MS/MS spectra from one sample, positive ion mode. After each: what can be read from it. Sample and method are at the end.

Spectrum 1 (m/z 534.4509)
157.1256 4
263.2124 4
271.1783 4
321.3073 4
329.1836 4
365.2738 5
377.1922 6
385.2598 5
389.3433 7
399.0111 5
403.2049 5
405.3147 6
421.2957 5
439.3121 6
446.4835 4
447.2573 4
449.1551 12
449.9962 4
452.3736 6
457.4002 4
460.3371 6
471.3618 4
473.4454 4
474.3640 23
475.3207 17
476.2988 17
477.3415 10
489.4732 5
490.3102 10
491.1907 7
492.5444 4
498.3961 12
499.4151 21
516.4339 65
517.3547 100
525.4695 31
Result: Ion formula probably C33H60NO4+. It comes off at 33.5 min.

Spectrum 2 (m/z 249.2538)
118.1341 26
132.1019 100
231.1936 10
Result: No confident formula. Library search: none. It comes off at 33.8 min.

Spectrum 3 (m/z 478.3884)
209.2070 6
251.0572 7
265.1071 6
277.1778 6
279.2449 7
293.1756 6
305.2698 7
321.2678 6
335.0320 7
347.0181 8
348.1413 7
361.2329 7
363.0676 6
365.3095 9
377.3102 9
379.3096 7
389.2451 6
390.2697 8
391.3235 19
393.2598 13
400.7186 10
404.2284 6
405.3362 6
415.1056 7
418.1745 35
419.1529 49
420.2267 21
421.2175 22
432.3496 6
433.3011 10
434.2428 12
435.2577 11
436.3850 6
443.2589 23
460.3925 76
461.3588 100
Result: Ion formula probably C29H52NO4+. It comes off at 33.9 min.

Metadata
Organism: Homo sapiens
Instrument: LTQ Velos ETD
Study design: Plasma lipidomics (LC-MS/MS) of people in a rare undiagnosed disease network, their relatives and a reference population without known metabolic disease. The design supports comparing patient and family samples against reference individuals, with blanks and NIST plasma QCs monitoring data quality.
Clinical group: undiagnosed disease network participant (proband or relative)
Material: blood plasma
Method: LC-MS/MS lipidomics positive mode
Project: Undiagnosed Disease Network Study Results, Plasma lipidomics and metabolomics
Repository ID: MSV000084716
